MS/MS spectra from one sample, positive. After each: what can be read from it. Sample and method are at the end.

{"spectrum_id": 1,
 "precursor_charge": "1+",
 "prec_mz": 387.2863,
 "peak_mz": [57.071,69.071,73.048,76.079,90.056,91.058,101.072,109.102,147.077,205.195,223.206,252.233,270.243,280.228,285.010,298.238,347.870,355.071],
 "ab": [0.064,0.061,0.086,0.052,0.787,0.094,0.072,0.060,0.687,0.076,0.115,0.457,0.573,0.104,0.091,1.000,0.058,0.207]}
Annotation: Fragments: 298.238 C17H32NO3+, 147.077 C5H11N2O3+, 90.056 C3H8NO2+. Likely formula C20H38N2O5 ([M+H]+, ion C20H39N2O5+). Retention 946 s.

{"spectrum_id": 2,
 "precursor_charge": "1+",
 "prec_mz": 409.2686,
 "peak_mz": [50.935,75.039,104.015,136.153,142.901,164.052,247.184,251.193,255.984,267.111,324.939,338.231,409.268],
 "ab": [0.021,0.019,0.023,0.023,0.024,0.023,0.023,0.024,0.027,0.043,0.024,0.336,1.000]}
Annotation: Likely formula C20H38N2O5 ([M+Na]+, ion C20H38N2NaO5+). Likely class: Carboxylic acids and derivatives. Another ion of the same compound would help confirm this. Retention 940 s.

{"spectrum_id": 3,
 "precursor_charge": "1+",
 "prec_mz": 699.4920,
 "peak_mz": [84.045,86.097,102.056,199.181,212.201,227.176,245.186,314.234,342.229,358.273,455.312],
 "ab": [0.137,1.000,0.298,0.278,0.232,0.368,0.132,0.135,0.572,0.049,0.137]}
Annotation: Main product ions: 342.229 C18H32NO5+, 227.176 C12H23N2O2+, 102.056 C4H8NO2+, 86.097 C5H12N+. Likely formula C36H66N4O9 ([M+H]+, ion C36H67N4O9+). Likely class: Carboxylic acids and derivatives. Retention 975 s.
Chance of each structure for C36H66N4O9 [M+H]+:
  CC(C)CCCCCCCC(O)CC(=O)NC(CCC(=O)O)C(=O)NC(CC(C)C)C(=O)NC(CC(C)C)C(=O)NC(CC(C)C)C(=O)O (in silico) 0.10
  something else 0.90

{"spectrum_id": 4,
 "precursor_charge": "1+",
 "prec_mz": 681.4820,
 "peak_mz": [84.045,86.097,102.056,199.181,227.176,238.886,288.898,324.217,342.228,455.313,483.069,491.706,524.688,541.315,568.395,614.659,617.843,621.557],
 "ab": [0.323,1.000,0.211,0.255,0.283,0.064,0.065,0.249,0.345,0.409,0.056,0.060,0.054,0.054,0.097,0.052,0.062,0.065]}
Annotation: Peaks explained: 455.313 C24H43N2O6+, 227.176 C12H23N2O2+, 86.097 C5H12N+, 84.045 C4H6NO+. Best ion formula, uncertain: C36H65N4O8+. Retention 987 s.

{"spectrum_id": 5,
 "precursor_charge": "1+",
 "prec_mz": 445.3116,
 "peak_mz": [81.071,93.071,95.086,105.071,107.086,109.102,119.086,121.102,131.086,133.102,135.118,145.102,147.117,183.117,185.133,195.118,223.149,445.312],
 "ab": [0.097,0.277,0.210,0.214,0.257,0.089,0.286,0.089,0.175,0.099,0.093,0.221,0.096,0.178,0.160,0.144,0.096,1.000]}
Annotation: Peaks explained: 145.102 C11H13+, 119.086 C9H11+, 107.086 C8H11+, 105.071 C8H9+, 95.086 C7H11+, 93.071 C7H9+. Best ion formula, uncertain: C31H41O2+. Retention 988 s.

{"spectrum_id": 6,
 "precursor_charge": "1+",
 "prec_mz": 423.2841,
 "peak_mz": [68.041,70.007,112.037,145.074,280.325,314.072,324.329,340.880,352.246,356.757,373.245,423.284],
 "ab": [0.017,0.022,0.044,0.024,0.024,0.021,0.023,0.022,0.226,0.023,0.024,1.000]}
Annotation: Peaks explained: 352.246 C18H35NNaO4+, 145.074 C7H10N2Na+, 112.037 C3H7NNaO2+. Best ion formula, uncertain: C21H40N2NaO5+. Retention 950 s.

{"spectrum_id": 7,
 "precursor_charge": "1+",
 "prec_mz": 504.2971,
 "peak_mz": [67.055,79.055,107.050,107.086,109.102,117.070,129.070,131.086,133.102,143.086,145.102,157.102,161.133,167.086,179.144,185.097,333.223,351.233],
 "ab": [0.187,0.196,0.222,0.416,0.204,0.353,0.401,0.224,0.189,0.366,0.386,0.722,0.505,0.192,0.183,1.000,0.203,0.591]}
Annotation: Fragments: 351.233 C24H31O2+, 185.097 C13H13O+, 161.133 C12H17+, 157.102 C12H13+. Best ion formula, uncertain: C28H42NO7+. Retention 906 s.

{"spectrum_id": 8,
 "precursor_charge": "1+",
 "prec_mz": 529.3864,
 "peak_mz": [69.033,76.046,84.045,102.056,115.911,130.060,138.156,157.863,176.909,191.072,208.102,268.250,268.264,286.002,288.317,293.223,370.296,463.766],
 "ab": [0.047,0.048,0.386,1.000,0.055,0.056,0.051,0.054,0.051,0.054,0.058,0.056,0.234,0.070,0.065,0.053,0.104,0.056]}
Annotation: Assigned ions: 268.264 C17H34NO+, 102.056 C4H8NO2+, 84.045 C4H6NO+. Best ion formula, uncertain: C28H53N2O7+. Retention 1008 s.

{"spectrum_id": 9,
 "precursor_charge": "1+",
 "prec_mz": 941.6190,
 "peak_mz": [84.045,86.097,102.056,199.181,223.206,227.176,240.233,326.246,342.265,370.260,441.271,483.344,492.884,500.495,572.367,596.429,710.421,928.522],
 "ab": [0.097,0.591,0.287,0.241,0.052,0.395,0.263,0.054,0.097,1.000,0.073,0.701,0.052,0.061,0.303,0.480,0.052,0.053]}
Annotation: Fragment formulas: 483.344 C26H47N2O6+, 370.260 C20H36NO5+. Likely formula C47H84N6O13 ([M+H]+, ion C47H85N6O13+). Retention 1019 s.

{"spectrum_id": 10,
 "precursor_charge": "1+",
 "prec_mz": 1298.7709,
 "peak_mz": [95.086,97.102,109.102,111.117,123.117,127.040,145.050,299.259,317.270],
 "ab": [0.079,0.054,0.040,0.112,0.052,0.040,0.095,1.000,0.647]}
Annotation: Best ion formula, uncertain: C60H116NO28+. Retention 946 s.

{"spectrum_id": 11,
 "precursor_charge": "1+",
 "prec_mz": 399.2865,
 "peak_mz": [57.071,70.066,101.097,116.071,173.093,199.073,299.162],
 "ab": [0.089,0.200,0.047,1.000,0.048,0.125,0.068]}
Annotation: Fragments: 116.071 C5H10NO2+, 70.066 C4H8N+. Best ion formula, uncertain: C21H39N2O5+. Likely class: Carboxylic acids and derivatives. Retention 917 s.

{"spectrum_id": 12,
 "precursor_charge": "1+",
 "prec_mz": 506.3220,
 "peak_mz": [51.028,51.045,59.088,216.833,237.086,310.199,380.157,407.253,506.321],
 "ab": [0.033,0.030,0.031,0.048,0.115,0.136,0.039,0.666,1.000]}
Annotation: Best ion formula, uncertain: C25H45N3NaO6+. Another ion of the same compound would help confirm this. Retention 904 s.

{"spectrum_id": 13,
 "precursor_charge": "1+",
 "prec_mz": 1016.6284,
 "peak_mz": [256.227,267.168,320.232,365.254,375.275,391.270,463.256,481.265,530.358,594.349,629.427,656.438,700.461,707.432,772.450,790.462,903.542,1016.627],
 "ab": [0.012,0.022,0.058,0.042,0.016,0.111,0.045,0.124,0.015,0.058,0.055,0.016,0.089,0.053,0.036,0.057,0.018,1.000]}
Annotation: Main product ions: 903.542 C44H76N6NaO12+, 320.232 C16H31N3NaO2+. [M+Na]+ of C50H87N7O13; a weak lead is Lipopeptide NO, CC(C)CCCCCCC1CC(=O)NC(CCC(=O)O)C(=O)NC(CC(C)C)C(=O)NC(CC(C)C)C(=O)NC(C(C)C)C(=O)NC(CC(=O)O)C(=O)NC(CC(C)C)C(=O)NC(CC(C)C)C(=O)O1 or something close to it. Retention 1016 s.
Chance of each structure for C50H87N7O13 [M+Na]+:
  Lipopeptide NO, CC(C)CCCCCCC1CC(=O)NC(CCC(=O)O)C(=O)NC(CC(C)C)C(=O)NC(CC(C)C)C(=O)NC(C(C)C)C(=O)NC(CC(=O)O)C(=O)NC(CC(C)C)C(=O)NC(CC(C)C)C(=O)O1 0.16
  CCCCCCCCCC1CC(=O)NC(CCC(=O)O)C(=O)NC(CC(C)C)C(=O)NC(CC(C)C)C(=O)NC(C(C)C)C(=O)NC(CC(=O)O)C(=O)NC(CC(C)C)C(=O)NC(CC(C)C)C(=O)O1 0.09
  CCC(C)C1NC(=O)C(CC(C)C)NC(=O)C(CC(=O)O)NC(=O)C(C(C)C)NC(=O)C(CC(C)C)NC(=O)C(CC(C)C)NC(=O)C(CCC(=O)O)NC(=O)CC(CCCCCCC(C)C)OC1=O (in silico) 0.03
  something else 0.72

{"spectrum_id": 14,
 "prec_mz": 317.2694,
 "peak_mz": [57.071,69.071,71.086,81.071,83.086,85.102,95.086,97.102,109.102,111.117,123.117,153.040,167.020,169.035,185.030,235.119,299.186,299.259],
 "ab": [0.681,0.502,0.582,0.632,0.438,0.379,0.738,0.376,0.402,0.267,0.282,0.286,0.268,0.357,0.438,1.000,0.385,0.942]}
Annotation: Neutral losses: H2O to 299.259. Assigned ions: 299.259 C18H35O3+, 95.086 C7H11+, 57.071 C4H9+. Composition C18H37O4+; not identified further. Retention 944 s.

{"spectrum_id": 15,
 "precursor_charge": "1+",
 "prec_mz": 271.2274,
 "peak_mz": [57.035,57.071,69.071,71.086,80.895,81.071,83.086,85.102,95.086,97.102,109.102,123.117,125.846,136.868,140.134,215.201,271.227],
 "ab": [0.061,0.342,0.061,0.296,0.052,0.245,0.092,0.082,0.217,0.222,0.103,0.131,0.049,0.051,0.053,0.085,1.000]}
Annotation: Assigned ions: 97.102 C7H13+, 81.071 C6H9+, 71.086 C5H11+, 57.071 C4H9+. Likely the lipid MG 13:0 (C16H32O4, [M+H-H2O]+). Retention 945 s.

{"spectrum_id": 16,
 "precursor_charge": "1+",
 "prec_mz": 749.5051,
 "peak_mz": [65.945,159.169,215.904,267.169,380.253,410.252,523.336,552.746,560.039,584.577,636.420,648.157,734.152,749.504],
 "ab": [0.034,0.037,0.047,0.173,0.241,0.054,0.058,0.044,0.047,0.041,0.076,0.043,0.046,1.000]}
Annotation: [M+Na]+ of C38H70N4O9; a weak lead is Gageopeptide D, CCC(C)CC(C)CCCCCC(O)CC(=O)NC(CC(C)C)C(=O)NC(CCC(=O)O)C(=O)NC(CC(C)C)C(=O)NC(CC(C)C)C(=O)O or something close to it. Another ion of the same compound would help confirm this. Retention 1011 s.

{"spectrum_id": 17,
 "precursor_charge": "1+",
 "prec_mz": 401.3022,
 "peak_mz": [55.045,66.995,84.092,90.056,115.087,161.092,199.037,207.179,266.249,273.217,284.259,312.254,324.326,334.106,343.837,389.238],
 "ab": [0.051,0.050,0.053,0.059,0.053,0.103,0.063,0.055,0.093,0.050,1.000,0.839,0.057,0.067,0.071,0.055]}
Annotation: Assigned ions: 312.254 C18H34NO3+, 284.259 C17H34NO2+. Best ion formula, uncertain: C21H41N2O5+. Retention 949 s.

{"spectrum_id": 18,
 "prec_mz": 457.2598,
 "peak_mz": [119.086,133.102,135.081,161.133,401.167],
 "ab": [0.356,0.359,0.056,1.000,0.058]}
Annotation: Tentative formulas, best first: C27H37O6+ 0.81. Assuming C27H37O6+: fragment formulas: 161.133 C12H17+, 135.081 C9H11O+, 133.102 C10H13+, 119.086 C9H11+. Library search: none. Retention 899 s.

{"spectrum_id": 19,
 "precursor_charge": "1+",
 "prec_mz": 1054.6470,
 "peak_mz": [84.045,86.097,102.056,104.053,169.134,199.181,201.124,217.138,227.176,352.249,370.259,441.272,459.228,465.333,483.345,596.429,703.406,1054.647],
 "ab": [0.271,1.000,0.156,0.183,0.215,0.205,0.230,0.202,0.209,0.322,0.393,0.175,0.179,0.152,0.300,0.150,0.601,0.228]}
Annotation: Low-mass fragments fit 169.134 C9H17N2O+, 102.056 C4H8NO2+, 86.097 C5H12N+, 84.045 C4H6NO+. Possible markers: 86.097 (leucine or isoleucine immonium), 84.045 (glutamate or glutamine fragment). Formula: undetermined. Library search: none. Retention 1041 s.

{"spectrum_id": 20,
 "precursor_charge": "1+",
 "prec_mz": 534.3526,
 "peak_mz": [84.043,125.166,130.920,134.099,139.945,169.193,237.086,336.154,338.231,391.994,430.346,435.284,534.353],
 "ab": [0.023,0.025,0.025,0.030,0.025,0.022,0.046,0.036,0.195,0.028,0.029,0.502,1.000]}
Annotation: Likely formula C27H49N3O6 ([M+Na]+, ion C27H49N3NaO6+). Another ion of the same compound would help confirm this. Retention 957 s.

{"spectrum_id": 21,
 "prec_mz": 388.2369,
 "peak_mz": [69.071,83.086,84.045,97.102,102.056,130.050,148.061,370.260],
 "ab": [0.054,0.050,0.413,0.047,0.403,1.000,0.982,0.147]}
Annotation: Low-mass fragments fit 148.061 C5H10NO4+, 130.050 C5H8NO3+, 102.056 C4H8NO2+, 84.045 C4H6NO+. Possible markers: 84.045 (glutamate or glutamine fragment). Formula: undetermined. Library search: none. Retention 932 s.

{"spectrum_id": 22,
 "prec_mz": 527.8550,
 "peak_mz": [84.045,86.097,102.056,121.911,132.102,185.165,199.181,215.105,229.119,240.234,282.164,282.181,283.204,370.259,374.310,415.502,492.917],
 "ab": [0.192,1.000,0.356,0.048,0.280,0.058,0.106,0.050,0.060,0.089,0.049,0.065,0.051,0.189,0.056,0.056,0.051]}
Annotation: Low-mass fragments fit 132.102 C6H14NO2+, 102.056 C4H8NO2+, 86.097 C5H12N+, 84.045 C4H6NO+. Possible markers: 86.097 (leucine or isoleucine immonium), 84.045 (glutamate or glutamine fragment). Formula: undetermined. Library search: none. Retention 1037 s.

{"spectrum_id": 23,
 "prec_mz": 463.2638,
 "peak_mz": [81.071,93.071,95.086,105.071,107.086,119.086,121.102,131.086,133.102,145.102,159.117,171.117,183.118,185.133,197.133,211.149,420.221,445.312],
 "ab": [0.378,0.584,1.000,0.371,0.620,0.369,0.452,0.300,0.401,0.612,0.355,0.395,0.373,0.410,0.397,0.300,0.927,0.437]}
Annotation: Tentative formulas, best first: C25H39N2O4S+ 0.68. The first would be C25H38N2O4S as [M+H]+. Assuming C25H39N2O4S+: assigned ions: 420.221 C23H34NO4S+, 107.086 C8H11+, 95.086 C7H11+. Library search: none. Retention 960 s.

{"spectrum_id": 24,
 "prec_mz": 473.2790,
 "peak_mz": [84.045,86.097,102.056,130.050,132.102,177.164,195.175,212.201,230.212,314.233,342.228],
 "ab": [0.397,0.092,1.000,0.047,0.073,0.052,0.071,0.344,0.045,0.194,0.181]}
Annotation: Low-mass fragments fit 132.102 C6H14NO2+, 102.056 C4H8NO2+, 86.097 C5H12N+, 84.045 C4H6NO+. Possible markers: 84.045 (glutamate or glutamine fragment). Formula: undetermined. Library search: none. Retention 920 s.

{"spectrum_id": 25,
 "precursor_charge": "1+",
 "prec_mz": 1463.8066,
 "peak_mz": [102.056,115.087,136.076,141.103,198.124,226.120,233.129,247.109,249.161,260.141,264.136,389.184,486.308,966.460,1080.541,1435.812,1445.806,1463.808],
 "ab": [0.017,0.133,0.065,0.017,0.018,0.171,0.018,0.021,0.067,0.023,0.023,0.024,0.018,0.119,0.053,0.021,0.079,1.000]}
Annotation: Neutral losses: CO to 1435.812. Low-mass fragments fit 141.103 C7H13N2O+, 136.076 C8H10NO+, 115.087 C5H11N2O+. Possible markers: 136.076 (tyrosine immonium). Formula: undetermined. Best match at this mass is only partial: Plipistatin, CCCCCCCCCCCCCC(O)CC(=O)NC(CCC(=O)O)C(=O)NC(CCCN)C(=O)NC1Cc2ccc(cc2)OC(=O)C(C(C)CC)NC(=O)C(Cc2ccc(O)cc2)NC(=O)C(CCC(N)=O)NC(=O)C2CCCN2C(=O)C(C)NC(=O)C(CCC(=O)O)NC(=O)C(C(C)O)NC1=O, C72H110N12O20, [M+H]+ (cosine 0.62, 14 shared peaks). Retention 958 s.

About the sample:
Sample origin: Bacillus amyloliquefaciens
Mass spectrometer: Q Exactive
Preparation in this study: Strains cultured, extracted and analyzed by LC-MS/MS on a Q Exactive.
Sample metadata: strain: GZYCT-4
Project: Tiny Earth JGI strains Batch 1
MassIVE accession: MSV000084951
